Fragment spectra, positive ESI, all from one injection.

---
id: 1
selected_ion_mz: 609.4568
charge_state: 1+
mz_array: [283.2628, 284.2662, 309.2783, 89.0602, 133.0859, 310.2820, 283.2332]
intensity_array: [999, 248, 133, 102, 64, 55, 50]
[M+H]+ of C32H64O10; probably CCCCCCCCCCCCCCCC(=O)OCCOCCOCCOCCOCCOCCOCCOCCO or a near isomer. Class: Fatty Acyls. (p = 0.72). tR 346 s.
Fragment ions: 89.0602 = C4H9O2+; 283.2628 = C18H35O2+; 309.2783 = C20H37O2+
Possible structures for C32H64O10 [M+H]+ (probability): CCCCCCCCCCCCCCCC(=O)OCCOCCOCCOCCOCCOCCOCCOCCO: 0.72; something else: 0.28

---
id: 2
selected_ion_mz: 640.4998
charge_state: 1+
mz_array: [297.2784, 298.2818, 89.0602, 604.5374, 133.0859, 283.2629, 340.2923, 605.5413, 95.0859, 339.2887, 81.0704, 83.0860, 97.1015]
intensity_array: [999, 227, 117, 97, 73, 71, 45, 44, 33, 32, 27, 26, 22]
Likely formula C33H66O10 ([M+NH4]+, ion C33H70NO10+). Class: Fatty Acyls. (p = 0.87). tR 352 s.
Fragment ions: 89.0602 = C4H9O2+; 283.2629 = C18H35O2+; 297.2784 = C19H37O2+
Possible structures for C33H66O10 [M+NH4]+ (probability): CCCCCCCCCCCCCCCCC(=O)OCCOCCOCCOCCOCCOCCOCCOCCO (in silico): 0.20; something else: 0.80

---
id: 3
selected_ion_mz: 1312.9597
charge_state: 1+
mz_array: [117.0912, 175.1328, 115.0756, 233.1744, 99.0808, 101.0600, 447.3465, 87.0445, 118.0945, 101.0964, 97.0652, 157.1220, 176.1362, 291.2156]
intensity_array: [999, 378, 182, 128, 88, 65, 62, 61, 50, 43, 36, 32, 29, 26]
[M+NH4]+ of C66H134O23; best candidate, uncertain: CC(O)COC(C)COC(C)COC(C)COC(C)COC(C)COC(C)COC(C)COC(C)COC(C)COC(C)COC(C)COC(C)COC(C)COC(C)COC(C)COC(C)COC(C)COC(C)COC(C)COC(C)COC(C)CO. (p = 0.63). tR 353 s.
Fragment ions: 87.0445 = C4H7O2+; 99.0808 = C6H11O+; 101.0600 = C5H9O2+; 101.0964 = C6H13O+; 115.0756 = C6H11O2+; 117.0912 = C6H13O2+; 175.1328 = C9H19O3+; 233.1744 = C12H25O4+; 447.3465 = C28H47O4+
Possible structures for C66H134O23 [M+NH4]+ (probability): CC(O)COC(C)COC(C)COC(C)COC(C)COC(C)COC(C)COC(C)COC(C)COC(C)COC(C)COC(C)COC(C)COC(C)COC(C)COC(C)COC(C)COC(C)COC(C)COC(C)COC(C)COC(C)CO: 0.63; something else: 0.37

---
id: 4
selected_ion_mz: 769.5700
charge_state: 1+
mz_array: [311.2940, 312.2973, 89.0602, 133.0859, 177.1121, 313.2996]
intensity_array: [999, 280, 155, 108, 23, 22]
Tentatively CCCCCCCCCCCCCCCCCC(=O)OCCOCCOCCOCCOCCOCCOCCOCCOCCOCCOCCO or a related isomer (C40H80O13, [M+H]+). (p = 0.67). tR 358 s.
Fragment ions: 89.0602 = C4H9O2+; 311.2940 = C20H39O2+
Possible structures for C40H80O13 [M+H]+ (probability): CCCCCCCCCCCCCCCCCC(=O)OCCOCCOCCOCCOCCOCCOCCOCCOCCOCCOCCO: 0.67; something else: 0.33

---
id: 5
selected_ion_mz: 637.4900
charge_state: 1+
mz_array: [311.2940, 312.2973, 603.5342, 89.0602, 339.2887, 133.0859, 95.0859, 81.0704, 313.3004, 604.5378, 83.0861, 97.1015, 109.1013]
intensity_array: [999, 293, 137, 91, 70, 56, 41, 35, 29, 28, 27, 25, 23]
Tentatively CCCCCCCCCCCCCCCCCC(=O)OCCOCCOCCOCCOCCOCCOCCOCCO or a related isomer (C34H68O10, [M+H]+). Class: Fatty Acyls. (p = 0.62). tR 359 s.
Fragment ions: 95.0859 = C7H11+; 311.2940 = C20H39O2+; 339.2887 = C21H39O3+
Possible structures for C34H68O10 [M+H]+ (probability): CCCCCCCCCCCCCCCCCC(=O)OCCOCCOCCOCCOCCOCCOCCOCCO: 0.62; something else: 0.38

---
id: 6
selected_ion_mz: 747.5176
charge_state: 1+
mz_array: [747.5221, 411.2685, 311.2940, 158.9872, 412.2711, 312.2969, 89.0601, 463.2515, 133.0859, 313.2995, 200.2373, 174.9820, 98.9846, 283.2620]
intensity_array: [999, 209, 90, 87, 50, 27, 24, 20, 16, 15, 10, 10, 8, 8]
Tentative composition C38H76NaO12+. This ion alone may not settle the call. tR 359 s.

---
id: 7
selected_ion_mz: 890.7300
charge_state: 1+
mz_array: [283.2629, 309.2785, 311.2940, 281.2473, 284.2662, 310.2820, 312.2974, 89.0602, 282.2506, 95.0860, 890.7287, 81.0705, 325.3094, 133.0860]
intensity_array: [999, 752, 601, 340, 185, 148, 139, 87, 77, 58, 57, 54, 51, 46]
Tentative composition C50H100NO11+. (p = 0.71). tR 363 s.
Fragment ions: 81.0705 = C6H9+; 95.0860 = C7H11+; 281.2473 = C18H33O2+; 283.2629 = C18H35O2+; 309.2785 = C20H37O2+; 311.2940 = C20H39O2+; 325.3094 = C21H41O2+; 890.7287 = C50H100NO11+ precursor
Possible structures for C50H96O11 [M+NH4]+ (probability): CCCCCCCCC=CCCCCCCCC(=O)OCCOCCOCCOCCOCCOCCOCCOCCOC(=O)CCCCCCCCCCCCCCC (in silico): 0.20; something else: 0.80

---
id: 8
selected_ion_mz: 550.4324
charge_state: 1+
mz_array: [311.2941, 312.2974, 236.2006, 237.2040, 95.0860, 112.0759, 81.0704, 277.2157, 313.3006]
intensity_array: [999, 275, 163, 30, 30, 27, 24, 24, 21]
Ranked ion formulas (unconfirmed): C29H60NO8+ (79% of fragment height). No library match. tR 363 s.

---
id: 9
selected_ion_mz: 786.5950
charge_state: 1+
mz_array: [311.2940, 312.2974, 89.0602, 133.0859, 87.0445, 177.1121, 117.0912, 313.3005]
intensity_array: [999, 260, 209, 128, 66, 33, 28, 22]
Tentatively CCCCCCCCCCCCCCCCCC(=O)OCCOCCOCCOCCOCCOCCOCCOCCOCCOCCOCCO or a related isomer (C40H80O13, [M+NH4]+). Class: Fatty Acyls. (p = 0.68). tR 364 s.
Fragment ions: 87.0445 = C4H7O2+; 89.0602 = C4H9O2+; 311.2940 = C20H39O2+
Possible structures for C40H80O13 [M+NH4]+ (probability): CCCCCCCCCCCCCCCCCC(=O)OCCOCCOCCOCCOCCOCCOCCOCCOCCOCCOCCO: 0.68; something else: 0.32

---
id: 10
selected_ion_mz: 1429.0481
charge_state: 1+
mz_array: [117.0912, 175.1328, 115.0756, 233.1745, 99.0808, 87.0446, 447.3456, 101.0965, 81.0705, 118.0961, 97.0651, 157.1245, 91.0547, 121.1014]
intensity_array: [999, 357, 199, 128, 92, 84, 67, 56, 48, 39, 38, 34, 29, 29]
[M+NH4]+ of C72H146O25; best candidate, uncertain: CC(O)COC(C)COC(C)COC(C)COC(C)COC(C)COC(C)COC(C)COC(C)COC(C)COC(C)COC(C)COC(C)COC(C)COC(C)COC(C)COC(C)COC(C)COC(C)COC(C)COC(C)COC(C)COC(C)COC(C)CO. (p = 0.64). tR 368 s.
Fragment ions: 81.0705 = C6H9+; 87.0446 = C4H7O2+; 99.0808 = C6H11O+; 101.0965 = C6H13O+; 115.0756 = C6H11O2+; 117.0912 = C6H13O2+; 175.1328 = C9H19O3+; 233.1745 = C12H25O4+; 447.3456 = C28H47O4+
Possible structures for C72H146O25 [M+NH4]+ (probability): CC(O)COC(C)COC(C)COC(C)COC(C)COC(C)COC(C)COC(C)COC(C)COC(C)COC(C)COC(C)COC(C)COC(C)COC(C)COC(C)COC(C)COC(C)COC(C)COC(C)COC(C)COC(C)COC(C)COC(C)CO: 0.64; something else: 0.36

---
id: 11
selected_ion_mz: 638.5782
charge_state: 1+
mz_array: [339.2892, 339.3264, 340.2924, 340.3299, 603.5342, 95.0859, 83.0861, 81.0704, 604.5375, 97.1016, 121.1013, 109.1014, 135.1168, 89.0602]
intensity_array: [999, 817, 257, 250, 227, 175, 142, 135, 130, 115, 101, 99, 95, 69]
Low-mass fragments fit 135.1168 C10H15+, 121.1013 C9H13+, 109.1014 C8H13+, 97.1016 C7H13+, 95.0859 C7H11+, 89.0602 C4H9O2+, 83.0861 C6H11+, 81.0704 C6H9+. Formula: undetermined. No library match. tR 375 s.

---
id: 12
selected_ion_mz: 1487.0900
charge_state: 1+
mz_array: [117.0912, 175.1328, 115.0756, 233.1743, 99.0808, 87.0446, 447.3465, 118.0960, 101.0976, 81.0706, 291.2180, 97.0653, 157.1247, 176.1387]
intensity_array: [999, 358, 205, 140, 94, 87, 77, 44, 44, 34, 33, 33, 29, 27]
Likely formula C75H152O26 ([M+NH4]+, ion C75H156NO26+). (p = 0.80). tR 376 s.
Fragment ions: 87.0446 = C4H7O2+; 99.0808 = C6H11O+; 115.0756 = C6H11O2+; 117.0912 = C6H13O2+; 175.1328 = C9H19O3+; 233.1743 = C12H25O4+; 447.3465 = C28H47O4+
Possible structures for C75H152O26 [M+NH4]+ (probability): CC(O)COC(C)COC(C)COC(C)COC(C)COC(C)COC(C)COC(C)COC(C)COC(C)COC(C)COC(C)COC(C)COC(C)COC(C)COC(C)COC(C)COC(C)COC(C)COC(C)COC(C)COC(C)COC(C)COC(C)COC(C)CO: 0.49; something else: 0.51

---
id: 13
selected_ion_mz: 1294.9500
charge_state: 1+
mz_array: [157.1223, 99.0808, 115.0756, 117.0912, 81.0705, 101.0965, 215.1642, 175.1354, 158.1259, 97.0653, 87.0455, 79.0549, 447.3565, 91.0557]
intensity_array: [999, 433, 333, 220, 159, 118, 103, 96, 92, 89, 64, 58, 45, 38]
Low-mass fragments fit 101.0965 C6H13O+, 99.0808 C6H11O+, 97.0653 C6H9O+, 81.0705 C6H9+, 79.0549 C6H7+. Formula: undetermined. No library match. tR 377 s.

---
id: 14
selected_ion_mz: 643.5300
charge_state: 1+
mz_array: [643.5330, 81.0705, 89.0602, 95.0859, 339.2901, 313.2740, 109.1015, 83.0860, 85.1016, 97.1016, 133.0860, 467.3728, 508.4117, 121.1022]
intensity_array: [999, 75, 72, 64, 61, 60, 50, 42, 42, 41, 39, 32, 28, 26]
Low-mass fragments fit 121.1022 C9H13+, 109.1015 C8H13+, 97.1016 C7H13+, 95.0859 C7H11+, 89.0602 C4H9O2+, 85.1016 C6H13+, 83.0860 C6H11+, 81.0705 C6H9+. Possible markers: 89.0602 (polyethylene glycol unit). Formula: undetermined. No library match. tR 378 s.

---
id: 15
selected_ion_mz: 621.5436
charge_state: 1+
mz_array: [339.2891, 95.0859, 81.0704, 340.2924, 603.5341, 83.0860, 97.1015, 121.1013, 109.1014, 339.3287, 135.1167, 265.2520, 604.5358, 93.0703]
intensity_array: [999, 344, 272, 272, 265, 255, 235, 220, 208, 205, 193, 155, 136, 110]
Tentative composition C39H73O5+. tR 379 s.
Fragment ions: 81.0704 = C6H9+; 83.0860 = C6H11+; 93.0703 = C7H9+; 95.0859 = C7H11+; 97.1015 = C7H13+; 109.1014 = C8H13+; 121.1013 = C9H13+; 135.1167 = C10H15+; 265.2520 = C18H33O+; 339.2891 = C21H39O3+; 603.5341 = C39H71O4+ (loss of H2O)

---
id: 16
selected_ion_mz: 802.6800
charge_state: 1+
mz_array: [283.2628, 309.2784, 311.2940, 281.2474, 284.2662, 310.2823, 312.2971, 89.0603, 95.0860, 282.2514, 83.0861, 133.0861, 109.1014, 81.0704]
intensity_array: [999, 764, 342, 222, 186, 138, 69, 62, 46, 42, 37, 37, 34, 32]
Tentative composition C46H92NO9+. (p = 0.71). tR 388 s.
Fragment ions: 95.0860 = C7H11+; 281.2474 = C18H33O2+; 283.2628 = C18H35O2+; 309.2784 = C20H37O2+; 311.2940 = C20H39O2+
Possible structures for C46H88O9 [M+NH4]+ (probability): CCCCCCCCC=CCCCCCCCC(=O)OCCOCCOCCOCCOCCOCCOC(=O)CCCCCCCCCCCCCCC (in silico): 0.19; something else: 0.81

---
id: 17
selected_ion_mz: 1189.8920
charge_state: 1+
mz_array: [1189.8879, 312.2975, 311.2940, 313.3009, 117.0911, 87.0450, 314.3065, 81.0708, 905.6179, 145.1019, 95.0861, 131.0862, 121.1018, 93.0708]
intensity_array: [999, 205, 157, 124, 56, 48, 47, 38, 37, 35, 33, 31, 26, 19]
Low-mass fragments fit 145.1019 C11H13+, 131.0862 C10H11+, 121.1018 C9H13+, 95.0861 C7H11+, 93.0708 C7H9+, 87.0450 C4H7O2+, 81.0708 C6H9+. Formula: undetermined. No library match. tR 390 s.

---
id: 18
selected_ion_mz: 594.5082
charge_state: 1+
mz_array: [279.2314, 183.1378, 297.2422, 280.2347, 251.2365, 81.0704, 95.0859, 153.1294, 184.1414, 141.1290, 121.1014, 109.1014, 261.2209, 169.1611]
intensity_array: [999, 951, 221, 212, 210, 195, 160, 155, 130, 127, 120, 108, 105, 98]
Likely formula C36H64O5 ([M+NH4]+, ion C36H68NO5+). (p = 0.80). tR 392 s.
Fragment ions: 81.0704 = C6H9+; 95.0859 = C7H11+; 109.1014 = C8H13+; 121.1014 = C9H13+; 183.1378 = C11H19O2+; 251.2365 = C17H31O+; 261.2209 = C18H29O+; 279.2314 = C18H31O2+; 297.2422 = C18H33O3+

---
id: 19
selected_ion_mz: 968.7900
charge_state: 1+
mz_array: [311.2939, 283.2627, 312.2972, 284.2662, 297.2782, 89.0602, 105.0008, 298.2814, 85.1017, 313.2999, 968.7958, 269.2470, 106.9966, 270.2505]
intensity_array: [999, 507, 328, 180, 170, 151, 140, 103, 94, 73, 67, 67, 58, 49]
Low-mass fragments fit 89.0602 C4H9O2+, 85.1017 C6H13+. Possible markers: 89.0602 (polyethylene glycol unit). Formula: undetermined. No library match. tR 394 s.

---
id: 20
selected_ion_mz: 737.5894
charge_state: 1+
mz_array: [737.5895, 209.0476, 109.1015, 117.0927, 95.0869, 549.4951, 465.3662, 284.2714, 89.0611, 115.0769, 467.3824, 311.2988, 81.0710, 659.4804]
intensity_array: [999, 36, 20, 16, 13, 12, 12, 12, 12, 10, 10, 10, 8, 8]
Low-mass fragments fit 109.1015 C8H13+, 81.0710 C6H9+. Formula: undetermined. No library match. tR 395 s.

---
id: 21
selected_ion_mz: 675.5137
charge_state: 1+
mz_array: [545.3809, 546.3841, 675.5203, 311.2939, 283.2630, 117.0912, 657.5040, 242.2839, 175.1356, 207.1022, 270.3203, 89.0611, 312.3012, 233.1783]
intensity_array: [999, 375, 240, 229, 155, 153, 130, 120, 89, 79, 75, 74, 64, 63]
Tentative composition C39H72NaO7+. tR 410 s.
Fragment ions: 117.0912 = C6H13O2+; 207.1022 = C12H15O3+; 283.2630 = C18H35O2+; 311.2939 = C20H39O2+; 545.3809 = C31H54NaO6+ (loss of C8H18O); 657.5040 = C39H70NaO6+ (loss of H2O); 675.5203 = C39H72NaO7+ precursor

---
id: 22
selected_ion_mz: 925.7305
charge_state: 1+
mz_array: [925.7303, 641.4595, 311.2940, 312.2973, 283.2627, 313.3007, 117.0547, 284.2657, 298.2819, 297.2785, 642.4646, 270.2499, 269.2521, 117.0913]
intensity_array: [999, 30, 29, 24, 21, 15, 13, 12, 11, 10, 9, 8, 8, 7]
Low-mass fragments fit 117.0913 C6H13O2+, 117.0547 C5H9O3+. Formula: undetermined. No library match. tR 414 s.

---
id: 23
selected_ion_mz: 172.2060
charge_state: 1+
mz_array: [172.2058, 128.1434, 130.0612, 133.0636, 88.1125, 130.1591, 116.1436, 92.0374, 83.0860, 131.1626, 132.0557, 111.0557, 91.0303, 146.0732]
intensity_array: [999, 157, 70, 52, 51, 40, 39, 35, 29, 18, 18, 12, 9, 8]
Tentative composition C11H26N+. This spectrum alone may not be enough to confirm it. (p = 0.84). tR 416 s.
Fragment ions: 83.0860 = C6H11+ (loss of C5H15N); 88.1125 = C5H14N+ (loss of C6H12); 116.1436 = C7H18N+ (loss of C4H8); 128.1434 = C8H18N+ (loss of C3H8); 130.1591 = C8H20N+ (loss of C3H6); 172.2058 = C11H26N+ precursor

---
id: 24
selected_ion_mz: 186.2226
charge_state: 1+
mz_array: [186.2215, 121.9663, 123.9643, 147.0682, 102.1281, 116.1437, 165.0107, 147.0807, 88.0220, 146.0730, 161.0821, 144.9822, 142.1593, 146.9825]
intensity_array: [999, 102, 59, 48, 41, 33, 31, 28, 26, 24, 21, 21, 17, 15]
Tentative composition C12H28N+. May be an in-source fragment. tR 425 s.

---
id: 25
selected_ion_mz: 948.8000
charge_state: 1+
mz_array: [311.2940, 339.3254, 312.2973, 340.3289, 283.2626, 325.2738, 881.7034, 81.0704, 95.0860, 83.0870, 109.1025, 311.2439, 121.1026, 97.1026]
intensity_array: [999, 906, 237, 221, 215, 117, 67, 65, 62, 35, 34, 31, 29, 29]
Low-mass fragments fit 95.0860 C7H11+, 81.0704 C6H9+. Formula: undetermined. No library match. tR 429 s.

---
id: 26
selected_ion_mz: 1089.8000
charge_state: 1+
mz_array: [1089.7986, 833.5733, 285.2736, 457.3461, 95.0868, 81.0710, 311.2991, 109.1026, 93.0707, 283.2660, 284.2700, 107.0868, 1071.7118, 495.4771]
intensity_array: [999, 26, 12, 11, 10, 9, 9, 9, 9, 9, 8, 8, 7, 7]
Low-mass fragments fit 93.0707 C7H9+, 81.0710 C6H9+. Formula: undetermined. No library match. tR 432 s.

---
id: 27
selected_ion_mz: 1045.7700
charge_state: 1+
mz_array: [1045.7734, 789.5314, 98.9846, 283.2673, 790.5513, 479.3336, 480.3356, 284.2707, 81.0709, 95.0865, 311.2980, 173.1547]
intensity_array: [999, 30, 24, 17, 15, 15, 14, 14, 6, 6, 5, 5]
Low-mass fragments fit 173.1547 C10H21O2+, 95.0865 C7H11+, 81.0709 C6H9+. Formula: undetermined. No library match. tR 438 s.

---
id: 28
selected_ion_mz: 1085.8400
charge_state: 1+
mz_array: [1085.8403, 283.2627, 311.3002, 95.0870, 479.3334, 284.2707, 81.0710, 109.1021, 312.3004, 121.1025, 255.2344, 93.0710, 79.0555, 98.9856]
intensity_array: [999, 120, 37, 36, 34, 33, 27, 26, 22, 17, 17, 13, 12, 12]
Low-mass fragments fit 109.1021 C8H13+, 93.0710 C7H9+, 81.0710 C6H9+. Formula: undetermined. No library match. tR 440 s.

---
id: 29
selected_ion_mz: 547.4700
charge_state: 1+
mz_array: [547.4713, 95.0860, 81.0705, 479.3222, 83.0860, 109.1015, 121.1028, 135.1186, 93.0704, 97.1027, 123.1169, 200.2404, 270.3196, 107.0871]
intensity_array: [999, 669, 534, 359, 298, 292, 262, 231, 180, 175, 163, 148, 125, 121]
Low-mass fragments fit 123.1169 C9H15+, 109.1015 C8H13+, 95.0860 C7H11+, 93.0704 C7H9+, 83.0860 C6H11+, 81.0705 C6H9+. Formula: undetermined. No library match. tR 442 s.

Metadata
Organism: Homo sapiens
Instrument: Q Exactive
Preparation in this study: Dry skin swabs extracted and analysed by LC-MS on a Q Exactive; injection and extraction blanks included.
Material: skin swab, left hip (dry swab)
Time: 16 days since placement
Clinical group: post rupture
Project: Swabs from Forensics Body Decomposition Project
